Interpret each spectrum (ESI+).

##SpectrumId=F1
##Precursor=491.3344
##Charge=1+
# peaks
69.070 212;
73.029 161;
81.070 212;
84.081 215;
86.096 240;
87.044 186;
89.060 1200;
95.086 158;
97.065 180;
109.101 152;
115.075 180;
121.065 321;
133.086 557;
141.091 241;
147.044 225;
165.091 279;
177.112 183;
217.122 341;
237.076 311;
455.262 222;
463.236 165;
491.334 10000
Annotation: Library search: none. No formula scored well. Small ions: 141.091 C8H13O2+, 121.065 C8H9O+, 115.075 C6H11O2+, 109.101 C8H13+, 97.065 C6H9O+, 95.086 C7H11+, 89.060 C4H9O2+, 87.044 C4H7O2+, 86.096 C5H12N+, 84.081 C5H10N+, 81.070 C6H9+, 73.029 C3H5O2+, 69.070 C5H9+. Commonly read as 89.060 (polyethylene glycol unit), 86.096 (leucine or isoleucine immonium), 84.081 (lysine or pipecolate immonium), though other structures fit. Elutes at 259 s.

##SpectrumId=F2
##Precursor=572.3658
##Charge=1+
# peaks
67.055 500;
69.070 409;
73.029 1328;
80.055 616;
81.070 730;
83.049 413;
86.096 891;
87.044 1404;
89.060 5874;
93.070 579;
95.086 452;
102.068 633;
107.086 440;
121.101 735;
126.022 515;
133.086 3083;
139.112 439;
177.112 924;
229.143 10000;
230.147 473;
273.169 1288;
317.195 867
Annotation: C26H54NO12+; most likely C26H50O12 as [M+NH4]+. No structure assigned. Confidence 0.78. Elutes at 260 s.
Assigned peaks: 67.055 = C5H7+ | 69.070 = C5H9+ | 73.029 = C3H5O2+ | 81.070 = C6H9+ | 83.049 = C5H7O+ | 87.044 = C4H7O2+ | 89.060 = C4H9O2+ | 93.070 = C7H9+ | 95.086 = C7H11+ | 107.086 = C8H11+ | 121.101 = C9H13+ | 139.112 = C9H15O+ | 177.112 = C8H17O4+ | 229.143 = C12H21O4+ | 273.169 = C14H25O5+
Candidates for C26H50O12 [M+NH4]+, with the chance of each: O=C(CCCCCCCCC(=O)OCCOCCOCCOCCO)OCCOCCOCCOCCO (0.17) | O=C(O)CCCCCCCCC(=O)OCCOCCOCCOCCOCCOCCOCCOCCO (in silico) (0.05) | none of these (0.78)

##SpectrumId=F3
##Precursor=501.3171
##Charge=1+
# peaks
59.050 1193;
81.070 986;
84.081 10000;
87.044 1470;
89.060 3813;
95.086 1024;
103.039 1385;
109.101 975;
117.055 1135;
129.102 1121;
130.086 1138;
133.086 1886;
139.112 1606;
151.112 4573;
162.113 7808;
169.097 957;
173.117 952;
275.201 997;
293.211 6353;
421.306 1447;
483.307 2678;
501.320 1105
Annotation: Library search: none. Ranked ion formulas (unconfirmed): C25H45N2O8+ 0.78. The first would be C25H44N2O8 as [M+H]+. If C25H45N2O8+: peaks explained: 483.307 C25H43N2O7+, 421.306 C24H41N2O4+, 293.211 C18H29O3+, 275.201 C18H27O2+, 173.117 C9H17O3+, 169.097 C8H13N2O2+, 162.113 C7H16NO3+, 151.112 C10H15O+, 139.112 C9H15O+, 130.086 C6H12NO2+, 129.102 C6H13N2O+, 117.055 C5H9O3+, 109.101 C8H13+, 103.039 C4H7O3+, 95.086 C7H11+, 89.060 C4H9O2+, 87.044 C4H7O2+, 84.081 C5H10N+, 81.070 C6H9+, 59.050 C3H7O+. Neutral losses: H2O to 483.307. Elutes at 260 s.

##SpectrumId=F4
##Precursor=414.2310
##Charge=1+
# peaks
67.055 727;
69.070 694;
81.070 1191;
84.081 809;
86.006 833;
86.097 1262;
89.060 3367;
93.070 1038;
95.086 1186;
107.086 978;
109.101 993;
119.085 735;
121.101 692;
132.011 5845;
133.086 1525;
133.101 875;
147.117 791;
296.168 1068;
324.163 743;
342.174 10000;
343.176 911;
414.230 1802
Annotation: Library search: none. Ranked ion formulas (unconfirmed): C21H36NO5S+ 0.72. The first would be C21H35NO5S as [M+H]+. If C21H36NO5S+: fragment formulas: 342.174 C17H28NO4S+, 324.163 C17H26NO3S+, 296.168 C16H26NO2S+, 147.117 C11H15+, 132.011 C4H6NO2S+, 121.101 C9H13+, 119.085 C9H11+, 109.101 C8H13+, 107.086 C8H11+, 95.086 C7H11+, 93.070 C7H9+, 86.097 C5H12N+, 86.006 C3H4NS+, 84.081 C5H10N+, 81.070 C6H9+, 69.070 C5H9+, 67.055 C5H7+. Elutes at 261 s.

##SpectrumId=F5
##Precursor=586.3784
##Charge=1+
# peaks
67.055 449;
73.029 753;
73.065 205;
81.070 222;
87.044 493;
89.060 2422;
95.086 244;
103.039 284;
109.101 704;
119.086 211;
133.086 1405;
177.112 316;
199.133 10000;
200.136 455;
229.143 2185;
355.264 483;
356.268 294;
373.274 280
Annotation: C27H56NO12+; most likely C27H52O12 as [M+NH4]+. No structure assigned. Confidence 0.77. Elutes at 261 s.
Assigned peaks: 67.055 = C5H7+ | 73.029 = C3H5O2+ | 87.044 = C4H7O2+ | 89.060 = C4H9O2+ | 109.101 = C8H13+ | 199.133 = C11H19O3+ | 229.143 = C12H21O4+

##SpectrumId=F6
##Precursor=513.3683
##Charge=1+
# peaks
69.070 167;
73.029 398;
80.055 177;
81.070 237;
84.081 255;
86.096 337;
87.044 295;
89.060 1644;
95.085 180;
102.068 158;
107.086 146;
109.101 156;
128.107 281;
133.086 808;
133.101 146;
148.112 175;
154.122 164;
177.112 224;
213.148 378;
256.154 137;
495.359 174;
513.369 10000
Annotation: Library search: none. No formula scored well. Neutral losses: H2O to 495.359. Small ions: 148.112 C10H14N+, 128.107 C7H14NO+, 109.101 C8H13+, 107.086 C8H11+, 95.085 C7H11+, 89.060 C4H9O2+, 87.044 C4H7O2+, 86.096 C5H12N+, 84.081 C5H10N+, 81.070 C6H9+, 73.029 C3H5O2+, 69.070 C5H9+. Commonly read as 89.060 (polyethylene glycol unit), 86.096 (leucine or isoleucine immonium), 84.081 (lysine or pipecolate immonium), though other structures fit. Elutes at 262 s.

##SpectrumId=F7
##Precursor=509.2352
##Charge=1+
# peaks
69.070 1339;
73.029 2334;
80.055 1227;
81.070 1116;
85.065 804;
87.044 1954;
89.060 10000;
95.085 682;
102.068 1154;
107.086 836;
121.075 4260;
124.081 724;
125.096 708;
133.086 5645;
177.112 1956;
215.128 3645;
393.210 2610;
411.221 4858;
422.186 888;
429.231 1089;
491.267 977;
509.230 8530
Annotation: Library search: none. Ranked ion formulas (unconfirmed): C21H37N2O12+ 0.22. Small ions: 125.096 C8H13O+, 121.075 C7H9N2+, 107.086 C8H11+, 95.085 C7H11+, 89.060 C4H9O2+, 87.044 C4H7O2+, 85.065 C5H9O+, 81.070 C6H9+, 73.029 C3H5O2+, 69.070 C5H9+. Commonly read as 89.060 (polyethylene glycol unit), though other structures fit. Elutes at 263 s.

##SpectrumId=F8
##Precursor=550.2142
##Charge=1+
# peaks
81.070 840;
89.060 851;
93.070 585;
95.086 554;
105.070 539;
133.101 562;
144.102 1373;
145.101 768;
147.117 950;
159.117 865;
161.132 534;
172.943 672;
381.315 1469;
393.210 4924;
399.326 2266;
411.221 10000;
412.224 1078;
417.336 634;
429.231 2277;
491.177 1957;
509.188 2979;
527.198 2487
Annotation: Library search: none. No formula scored well. Small ions: 161.132 C12H17+, 159.117 C12H15+, 147.117 C11H15+, 145.101 C11H13+, 144.102 C7H14NO2+, 105.070 C8H9+, 95.086 C7H11+, 93.070 C7H9+, 89.060 C4H9O2+, 81.070 C6H9+. Elutes at 263 s.

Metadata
Organism: Homo sapiens
Acquired on: Q Exactive
Study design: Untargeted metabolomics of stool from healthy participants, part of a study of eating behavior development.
Run details: material: stool; method: C18 RP-UHPLC, Q Exactive, positive mode; extract: ethanol-water (9:1); clinical group: healthy
Project: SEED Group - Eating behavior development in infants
Tags: Metabolomics
Repository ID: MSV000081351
